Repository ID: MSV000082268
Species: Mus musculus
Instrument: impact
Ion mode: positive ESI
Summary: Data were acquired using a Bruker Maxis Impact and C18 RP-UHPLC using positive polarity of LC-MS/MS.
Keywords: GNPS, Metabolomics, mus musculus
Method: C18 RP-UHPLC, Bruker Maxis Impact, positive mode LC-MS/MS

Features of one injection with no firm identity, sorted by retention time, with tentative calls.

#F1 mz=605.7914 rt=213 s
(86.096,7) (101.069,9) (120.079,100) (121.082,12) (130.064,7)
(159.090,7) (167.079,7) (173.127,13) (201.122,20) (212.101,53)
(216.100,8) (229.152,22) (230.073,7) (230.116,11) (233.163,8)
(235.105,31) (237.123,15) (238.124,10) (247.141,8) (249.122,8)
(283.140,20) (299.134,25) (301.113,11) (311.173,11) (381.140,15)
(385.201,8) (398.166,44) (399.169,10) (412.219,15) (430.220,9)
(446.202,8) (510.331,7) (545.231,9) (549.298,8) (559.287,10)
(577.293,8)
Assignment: Low-mass fragments fit 101.069 C4H9N2O+, 86.096 C5H12N+.

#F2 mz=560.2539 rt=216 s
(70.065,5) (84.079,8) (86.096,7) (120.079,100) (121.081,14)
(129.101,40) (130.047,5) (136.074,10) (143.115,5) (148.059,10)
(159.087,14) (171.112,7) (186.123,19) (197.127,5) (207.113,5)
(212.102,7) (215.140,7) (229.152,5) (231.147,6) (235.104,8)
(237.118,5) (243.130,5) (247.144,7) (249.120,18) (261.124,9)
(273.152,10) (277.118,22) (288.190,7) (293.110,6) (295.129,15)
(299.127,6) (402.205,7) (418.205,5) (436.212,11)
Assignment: Low-mass fragments fit 86.096 C5H12N+, 84.079 C5H10N+, 70.065 C4H8N+.

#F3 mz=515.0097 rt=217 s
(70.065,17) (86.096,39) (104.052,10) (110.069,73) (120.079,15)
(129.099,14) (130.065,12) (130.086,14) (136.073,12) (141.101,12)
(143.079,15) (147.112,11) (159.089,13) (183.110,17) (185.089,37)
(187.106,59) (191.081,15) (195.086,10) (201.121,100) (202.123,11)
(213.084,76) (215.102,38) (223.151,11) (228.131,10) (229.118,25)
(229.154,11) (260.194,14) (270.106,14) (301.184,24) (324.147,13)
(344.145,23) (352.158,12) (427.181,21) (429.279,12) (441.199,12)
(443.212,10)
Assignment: Low-mass fragments fit 86.096 C5H12N+, 70.065 C4H8N+. Often a marker: 86.096 (leucine or isoleucine immonium), 70.065 (proline immonium); isomers are possible.

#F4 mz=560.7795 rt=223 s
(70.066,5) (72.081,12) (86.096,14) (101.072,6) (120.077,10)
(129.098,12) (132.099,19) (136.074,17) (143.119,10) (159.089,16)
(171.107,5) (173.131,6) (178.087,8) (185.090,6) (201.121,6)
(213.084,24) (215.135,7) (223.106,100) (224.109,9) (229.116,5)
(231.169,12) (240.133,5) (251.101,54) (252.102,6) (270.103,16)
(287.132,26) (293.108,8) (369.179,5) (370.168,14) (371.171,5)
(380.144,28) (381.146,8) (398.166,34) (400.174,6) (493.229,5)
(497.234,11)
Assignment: Low-mass fragments fit 101.072 C4H9N2O+, 86.096 C5H12N+, 72.081 C4H10N+.

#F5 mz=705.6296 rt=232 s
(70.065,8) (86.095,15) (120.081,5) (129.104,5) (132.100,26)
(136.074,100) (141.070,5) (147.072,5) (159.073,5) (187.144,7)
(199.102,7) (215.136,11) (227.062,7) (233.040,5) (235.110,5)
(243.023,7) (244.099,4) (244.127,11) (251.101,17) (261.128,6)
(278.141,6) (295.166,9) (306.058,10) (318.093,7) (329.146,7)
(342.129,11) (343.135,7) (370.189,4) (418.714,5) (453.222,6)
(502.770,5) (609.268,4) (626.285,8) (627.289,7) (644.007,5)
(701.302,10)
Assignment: Low-mass fragments fit 86.095 C5H12N+, 70.065 C4H8N+. Often a marker: 86.095 (leucine or isoleucine immonium); isomers are possible.

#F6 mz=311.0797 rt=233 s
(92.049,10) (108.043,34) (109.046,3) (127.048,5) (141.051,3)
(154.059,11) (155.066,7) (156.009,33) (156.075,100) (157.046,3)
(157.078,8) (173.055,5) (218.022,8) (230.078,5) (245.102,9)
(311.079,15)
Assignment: Likely Sulfadimethoxine, COc1cc(NS(=O)(=O)c2ccc(N)cc2)nc(OC)n1 (C12H14N4O4S, [M+H]+). Likely class: Benzene and substituted derivatives. Confidence 0.79.
Possible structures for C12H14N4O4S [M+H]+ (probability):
- Sulfadimethoxine, COc1cc(NS(=O)(=O)c2ccc(N)cc2)nc(OC)n1, p=0.79
- sulphamoprine, COc1cc(OC)nc(NS(=O)(=O)c2ccc(N)cc2)n1, p=0.09
- Sulfadoxine, COc1ncnc(NS(=O)(=O)c2ccc(N)cc2)c1OC, p=0.05
- other, p=0.07
Fragment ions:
- m/z 311.079 C12H15N4O4S+ precursor
- m/z 245.102 C12H13N4O2+
- m/z 218.022 C6H8N3O4S+ (piece *S(=O)(=O)Nc1cc(OC)nc(OC)n1)
- m/z 173.055 C6H9N2O4+
- m/z 156.075 C6H10N3O2+ (piece *Nc1cc(OC)nc(OC)n1)
- m/z 156.009 C6H6NO2S+ (piece *S(=O)(=O)c1ccc(N)cc1)
- m/z 154.059 C6H8N3O2+ (piece *Nc1cc(OC)nc(OC)n1)
- m/z 127.048 C5H7N2O2+
- m/z 108.043 C6H6NO+
- m/z 92.049 C6H6N+ (piece *c1ccc(N)cc1)

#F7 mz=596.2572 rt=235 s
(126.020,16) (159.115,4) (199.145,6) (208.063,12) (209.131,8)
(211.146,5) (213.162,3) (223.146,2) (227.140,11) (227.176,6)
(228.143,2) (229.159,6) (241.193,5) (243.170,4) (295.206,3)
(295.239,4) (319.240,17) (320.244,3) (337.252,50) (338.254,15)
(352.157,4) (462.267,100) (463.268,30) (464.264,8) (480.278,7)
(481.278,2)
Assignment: Tentatively 3-Sulfocholyltaurine, CC(CCC(=O)NCCS(=O)(=O)O)C1CCC2C3C(O)CC4CC(OS(=O)(=O)O)CCC4(C)C3CC(O)C12C or a related isomer (C26H45NO10S2, [M+H]+). Likely class: Steroids and steroid derivatives. Confidence 0.53.
Possible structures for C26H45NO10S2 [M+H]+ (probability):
- 3-Sulfocholyltaurine, CC(CCC(=O)NCCS(=O)(=O)O)C1CCC2C3C(O)CC4CC(OS(=O)(=O)O)CCC4(C)C3CC(O)C12C, p=0.40
- CC(CCC(=O)NCCS(=O)(=O)O)C1CCC2C3C(OS(=O)(=O)O)CC4CC(O)CCC4(C)C3CC(O)C12C, p=0.13
- CC(CCC(=O)NCCS(=O)(=O)O)C1CCC2C3C(OS(=O)(=O)O)C(O)C4CC(O)CCC4(C)C3CCC12C, p=0.06
- other, p=0.41
Fragment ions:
- m/z 241.193 C18H25+
- m/z 227.176 C17H23+
- m/z 227.140 C16H19O+
- m/z 211.146 C16H19+
- m/z 209.131 C16H17+
- m/z 208.063 C7H14NO4S+
- m/z 199.145 C15H19+
- m/z 126.020 C2H8NO3S+

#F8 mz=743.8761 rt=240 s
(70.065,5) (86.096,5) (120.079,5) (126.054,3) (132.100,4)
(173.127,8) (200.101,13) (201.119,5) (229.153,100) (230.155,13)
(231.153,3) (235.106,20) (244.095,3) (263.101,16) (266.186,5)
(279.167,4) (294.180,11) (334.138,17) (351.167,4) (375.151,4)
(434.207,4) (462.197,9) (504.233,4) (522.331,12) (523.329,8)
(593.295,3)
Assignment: Low-mass fragments fit 86.096 C5H12N+, 70.065 C4H8N+.

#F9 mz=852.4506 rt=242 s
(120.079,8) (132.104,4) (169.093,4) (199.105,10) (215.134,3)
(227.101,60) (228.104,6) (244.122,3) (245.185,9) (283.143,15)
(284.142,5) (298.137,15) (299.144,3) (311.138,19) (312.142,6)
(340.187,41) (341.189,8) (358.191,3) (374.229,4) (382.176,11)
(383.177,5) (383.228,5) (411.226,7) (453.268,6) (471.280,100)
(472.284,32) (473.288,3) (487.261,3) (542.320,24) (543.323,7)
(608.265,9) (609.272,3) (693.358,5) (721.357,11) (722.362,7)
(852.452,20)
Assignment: Best ion formula, uncertain: C43H62N7O11+. Confidence 0.69.
Fragment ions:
- m/z 852.452 C43H62N7O11+ precursor
- m/z 199.105 C9H15N2O3+

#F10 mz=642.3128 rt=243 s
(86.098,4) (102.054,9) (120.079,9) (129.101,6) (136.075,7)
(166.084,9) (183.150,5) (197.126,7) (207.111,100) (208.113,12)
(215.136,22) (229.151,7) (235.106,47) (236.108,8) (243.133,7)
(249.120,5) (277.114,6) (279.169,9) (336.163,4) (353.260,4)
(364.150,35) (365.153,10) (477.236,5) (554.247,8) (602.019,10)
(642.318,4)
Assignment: C32H44N5O9+; most likely C32H43N5O9 as [M+H]+. No structure assigned. Confidence 0.88.
Fragment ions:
- m/z 554.247 C29H36N3O8+
- m/z 477.236 C28H33N2O5+
- m/z 249.120 C13H17N2O3+
- m/z 235.106 C12H15N2O3+
- m/z 229.151 C11H21N2O3+
- m/z 215.136 C10H19N2O3+
- m/z 207.111 C11H15N2O2+
- m/z 197.126 C10H17N2O2+
- m/z 166.084 C9H12NO2+
- m/z 136.075 C8H10NO+
- m/z 129.101 C6H13N2O+
- m/z 102.054 C4H8NO2+

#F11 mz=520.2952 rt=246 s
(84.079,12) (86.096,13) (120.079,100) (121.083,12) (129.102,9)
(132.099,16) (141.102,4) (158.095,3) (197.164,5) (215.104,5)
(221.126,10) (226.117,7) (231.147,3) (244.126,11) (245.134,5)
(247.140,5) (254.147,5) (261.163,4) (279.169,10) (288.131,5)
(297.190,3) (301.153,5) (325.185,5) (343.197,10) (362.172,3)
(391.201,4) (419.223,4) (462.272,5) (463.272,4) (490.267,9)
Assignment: Low-mass fragments fit 86.096 C5H12N+, 84.079 C5H10N+.

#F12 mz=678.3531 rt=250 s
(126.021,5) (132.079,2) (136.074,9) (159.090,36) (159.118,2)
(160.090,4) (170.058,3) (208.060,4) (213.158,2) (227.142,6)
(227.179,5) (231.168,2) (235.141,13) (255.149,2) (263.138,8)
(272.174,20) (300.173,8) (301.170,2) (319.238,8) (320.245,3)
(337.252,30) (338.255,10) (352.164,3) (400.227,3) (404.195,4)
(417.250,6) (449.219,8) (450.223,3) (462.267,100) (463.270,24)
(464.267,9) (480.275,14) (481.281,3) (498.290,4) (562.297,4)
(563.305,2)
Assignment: Tentatively CC(CCC(=O)NCCS(=O)(=O)O)C1CCC2C3C(O)CC4CC(OC5OC(CO)C(O)C(O)C5O)CCC4(C)C3CC(O)C12C or a related isomer (C32H55NO12S, [M+H]+). Confidence 0.52.
Possible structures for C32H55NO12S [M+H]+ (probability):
- CC(CCC(=O)NCCS(=O)(=O)O)C1CCC2C3C(O)CC4CC(OC5OC(CO)C(O)C(O)C5O)CCC4(C)C3CC(O)C12C, p=0.18
- other, p=0.82
Fragment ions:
- m/z 498.290 C22H44NO11+
- m/z 464.267 C22H42NO7S+
- m/z 462.267 C22H40NO9+
- m/z 449.219 C21H37O8S+
- m/z 263.138 C19H19O+
- m/z 136.074 C8H10NO+
- m/z 126.021 C2H8NO3S+

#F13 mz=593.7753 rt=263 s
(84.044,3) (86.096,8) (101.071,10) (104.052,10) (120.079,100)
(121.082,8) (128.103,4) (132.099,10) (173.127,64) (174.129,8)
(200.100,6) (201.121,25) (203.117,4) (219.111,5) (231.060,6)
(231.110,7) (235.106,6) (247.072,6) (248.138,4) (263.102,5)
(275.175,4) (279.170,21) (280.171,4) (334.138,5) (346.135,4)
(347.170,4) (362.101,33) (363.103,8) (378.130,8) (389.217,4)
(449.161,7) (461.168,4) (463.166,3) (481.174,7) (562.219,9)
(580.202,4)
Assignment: Low-mass fragments fit 101.071 C4H9N2O+, 86.096 C5H12N+.

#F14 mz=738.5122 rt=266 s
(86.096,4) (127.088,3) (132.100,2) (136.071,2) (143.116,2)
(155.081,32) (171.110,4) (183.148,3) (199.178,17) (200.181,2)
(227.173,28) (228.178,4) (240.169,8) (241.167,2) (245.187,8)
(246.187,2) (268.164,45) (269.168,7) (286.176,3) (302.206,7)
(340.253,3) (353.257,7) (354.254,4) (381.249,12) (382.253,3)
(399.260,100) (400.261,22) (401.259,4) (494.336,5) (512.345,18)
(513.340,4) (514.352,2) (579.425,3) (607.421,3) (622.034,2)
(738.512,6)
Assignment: C37H68N7O8+; most likely C37H67N7O8 as [M+H]+. No structure assigned. Likely class: Carboxylic acids and derivatives. Confidence 0.86.
Fragment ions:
- m/z 738.512 C37H68N7O8+ precursor
- m/z 245.187 C17H25O+
- m/z 240.169 C12H22N3O2+
- m/z 227.173 C12H23N2O2+
- m/z 199.178 C11H23N2O+
- m/z 171.110 C8H15N2O2+
- m/z 155.081 C7H11N2O2+

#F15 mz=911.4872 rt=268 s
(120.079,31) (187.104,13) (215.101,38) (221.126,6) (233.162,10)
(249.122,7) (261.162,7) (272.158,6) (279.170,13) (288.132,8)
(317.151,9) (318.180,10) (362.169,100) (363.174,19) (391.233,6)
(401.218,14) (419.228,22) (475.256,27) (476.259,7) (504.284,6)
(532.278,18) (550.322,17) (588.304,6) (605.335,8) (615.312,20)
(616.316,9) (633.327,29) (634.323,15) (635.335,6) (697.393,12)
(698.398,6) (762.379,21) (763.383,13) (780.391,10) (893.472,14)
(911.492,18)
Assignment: C45H67N8O12+; most likely C45H66N8O12 as [M+H]+. No structure assigned. Confidence 0.73.
Fragment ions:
- m/z 893.472 C45H65N8O11+
- m/z 288.132 C15H18N3O3+
- m/z 249.122 C13H17N2O3+
- m/z 233.162 C14H21N2O+
